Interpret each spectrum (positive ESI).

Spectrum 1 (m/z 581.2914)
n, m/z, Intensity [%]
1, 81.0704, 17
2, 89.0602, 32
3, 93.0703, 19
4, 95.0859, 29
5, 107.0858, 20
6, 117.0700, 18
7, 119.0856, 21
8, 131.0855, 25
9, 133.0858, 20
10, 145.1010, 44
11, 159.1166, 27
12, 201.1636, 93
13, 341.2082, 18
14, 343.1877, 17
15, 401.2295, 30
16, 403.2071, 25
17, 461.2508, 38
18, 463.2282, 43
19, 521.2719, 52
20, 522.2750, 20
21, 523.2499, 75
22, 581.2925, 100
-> Losses from the precursor: C2H4O2 to 521.2719, C6H12O6 to 401.2295. Low-mass fragments fit 131.0855 C10H11+, 119.0856 C9H11+, 117.0700 C9H9+, 107.0858 C8H11+, 95.0859 C7H11+, 93.0703 C7H9+, 89.0602 C4H9O2+, 81.0704 C6H9+. No confident formula. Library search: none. It comes off at 5.0 min.

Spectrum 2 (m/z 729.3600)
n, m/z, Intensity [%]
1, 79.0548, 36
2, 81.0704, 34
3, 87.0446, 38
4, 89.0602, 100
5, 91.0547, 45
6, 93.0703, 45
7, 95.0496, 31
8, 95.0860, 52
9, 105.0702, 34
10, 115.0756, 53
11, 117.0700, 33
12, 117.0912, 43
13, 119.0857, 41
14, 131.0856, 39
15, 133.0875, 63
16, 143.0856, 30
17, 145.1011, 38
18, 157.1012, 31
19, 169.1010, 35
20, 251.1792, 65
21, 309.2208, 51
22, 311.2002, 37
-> Low-mass fragments fit 157.1012 C12H13+, 145.1011 C11H13+, 143.0856 C11H11+, 131.0856 C10H11+, 119.0857 C9H11+, 117.0700 C9H9+, 105.0702 C8H9+, 95.0860 C7H11+, 93.0703 C7H9+, 91.0547 C7H7+, 89.0602 C4H9O2+, 87.0446 C4H7O2+, 81.0704 C6H9+, 79.0548 C6H7+. No confident formula. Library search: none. It comes off at 5.0 min.

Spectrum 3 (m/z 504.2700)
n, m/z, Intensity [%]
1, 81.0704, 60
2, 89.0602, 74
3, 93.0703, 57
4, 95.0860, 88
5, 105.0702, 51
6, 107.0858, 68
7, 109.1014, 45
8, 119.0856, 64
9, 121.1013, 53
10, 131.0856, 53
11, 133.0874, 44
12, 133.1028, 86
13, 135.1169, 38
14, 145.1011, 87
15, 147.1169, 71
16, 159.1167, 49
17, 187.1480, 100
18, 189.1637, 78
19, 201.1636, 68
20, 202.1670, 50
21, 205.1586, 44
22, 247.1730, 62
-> Low-mass fragments fit 147.1169 C11H15+, 145.1011 C11H13+, 135.1169 C10H15+, 131.0856 C10H11+, 121.1013 C9H13+, 119.0856 C9H11+, 109.1014 C8H13+, 107.0858 C8H11+, 105.0702 C8H9+, 95.0860 C7H11+, 93.0703 C7H9+, 89.0602 C4H9O2+, 81.0704 C6H9+. No confident formula. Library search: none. It comes off at 5.1 min.

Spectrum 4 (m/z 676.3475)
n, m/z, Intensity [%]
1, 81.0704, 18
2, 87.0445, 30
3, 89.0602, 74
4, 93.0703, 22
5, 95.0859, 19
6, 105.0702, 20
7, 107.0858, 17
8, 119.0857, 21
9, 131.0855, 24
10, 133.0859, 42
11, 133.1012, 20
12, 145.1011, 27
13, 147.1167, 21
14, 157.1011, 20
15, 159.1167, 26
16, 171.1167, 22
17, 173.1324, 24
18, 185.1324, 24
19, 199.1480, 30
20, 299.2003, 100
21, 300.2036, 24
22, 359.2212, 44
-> Low-mass fragments fit 131.0855 C10H11+, 119.0857 C9H11+, 107.0858 C8H11+, 105.0702 C8H9+, 95.0859 C7H11+, 93.0703 C7H9+, 89.0602 C4H9O2+, 87.0445 C4H7O2+, 81.0704 C6H9+. Formula candidates: C39H50NO9+ 0.12. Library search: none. It comes off at 5.1 min.

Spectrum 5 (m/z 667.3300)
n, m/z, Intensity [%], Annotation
1, 87.0445, 31, C4H7O2+
2, 89.0602, 79, C4H9O2+
3, 91.0546, 21, C7H7+
4, 93.0703, 26, C7H9+
5, 95.0859, 64, C7H11+
6, 107.0858, 24, C8H11+
7, 119.0856, 26, C9H11+
8, 131.0855, 21, C10H11+
9, 133.0859, 46, 
10, 133.1012, 24, 
11, 145.1011, 30, C11H13+
12, 157.1010, 22, C12H13+
13, 171.1166, 26, C13H15+
14, 227.1791, 100, 
15, 427.2449, 26, C24H36NaO5+
16, 487.2661, 30, C26H40NaO7+
17, 489.2442, 25, C25H38NaO8+
18, 547.2874, 33, 
19, 549.2657, 42, C27H42NaO10+
20, 607.3083, 46, C30H48NaO11+
21, 609.2874, 70, 
22, 667.3293, 100, C32H52NaO13+ precursor
-> Ion C32H52NaO13+, likely [M+Na]+ of C32H52O13; structure open. This ion alone may not settle the call. It comes off at 5.1 min.

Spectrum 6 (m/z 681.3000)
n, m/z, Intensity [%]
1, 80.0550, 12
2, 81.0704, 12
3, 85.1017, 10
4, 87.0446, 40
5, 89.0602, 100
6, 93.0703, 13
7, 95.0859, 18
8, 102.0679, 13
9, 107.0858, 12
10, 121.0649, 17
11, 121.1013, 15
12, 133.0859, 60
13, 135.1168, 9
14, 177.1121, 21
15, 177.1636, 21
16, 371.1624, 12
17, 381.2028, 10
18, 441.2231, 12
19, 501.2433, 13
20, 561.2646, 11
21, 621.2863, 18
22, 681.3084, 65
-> Low-mass fragments fit 135.1168 C10H15+, 121.1013 C9H13+, 107.0858 C8H11+, 95.0859 C7H11+, 93.0703 C7H9+, 89.0602 C4H9O2+, 87.0446 C4H7O2+, 85.1017 C6H13+, 81.0704 C6H9+. No confident formula. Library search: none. It comes off at 5.1 min.

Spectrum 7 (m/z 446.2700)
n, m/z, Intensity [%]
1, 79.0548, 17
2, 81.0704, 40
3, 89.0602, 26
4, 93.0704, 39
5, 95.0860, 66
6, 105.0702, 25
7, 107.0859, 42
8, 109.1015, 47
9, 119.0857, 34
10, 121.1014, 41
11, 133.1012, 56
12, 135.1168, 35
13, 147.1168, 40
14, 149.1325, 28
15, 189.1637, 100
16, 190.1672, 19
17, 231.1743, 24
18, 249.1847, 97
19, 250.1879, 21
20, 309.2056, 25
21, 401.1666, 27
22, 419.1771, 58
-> Low-mass fragments fit 149.1325 C11H17+, 147.1168 C11H15+, 135.1168 C10H15+, 121.1014 C9H13+, 119.0857 C9H11+, 109.1015 C8H13+, 107.0859 C8H11+, 105.0702 C8H9+, 95.0860 C7H11+, 93.0704 C7H9+, 89.0602 C4H9O2+, 81.0704 C6H9+, 79.0548 C6H7+. No confident formula. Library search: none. It comes off at 5.1 min.

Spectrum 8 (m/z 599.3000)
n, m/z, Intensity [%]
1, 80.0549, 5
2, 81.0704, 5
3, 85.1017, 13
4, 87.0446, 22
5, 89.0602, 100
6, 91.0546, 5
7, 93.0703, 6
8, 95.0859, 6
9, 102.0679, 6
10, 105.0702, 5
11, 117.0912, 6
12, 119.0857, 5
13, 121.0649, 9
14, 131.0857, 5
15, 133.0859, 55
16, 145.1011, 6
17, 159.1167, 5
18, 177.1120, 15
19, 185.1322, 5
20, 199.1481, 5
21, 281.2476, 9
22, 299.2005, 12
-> Low-mass fragments fit 145.1011 C11H13+, 131.0857 C10H11+, 119.0857 C9H11+, 95.0859 C7H11+, 93.0703 C7H9+, 89.0602 C4H9O2+, 87.0446 C4H7O2+, 85.1017 C6H13+, 81.0704 C6H9+. No confident formula. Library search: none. It comes off at 5.1 min.

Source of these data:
Source: Homo sapiens
MS platform: Q Exactive
Preparation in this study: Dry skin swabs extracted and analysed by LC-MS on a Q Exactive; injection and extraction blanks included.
Material: skin swab, left hip (dry swab)
Clinical group: post rupture
Time: 6 days since placement
Title: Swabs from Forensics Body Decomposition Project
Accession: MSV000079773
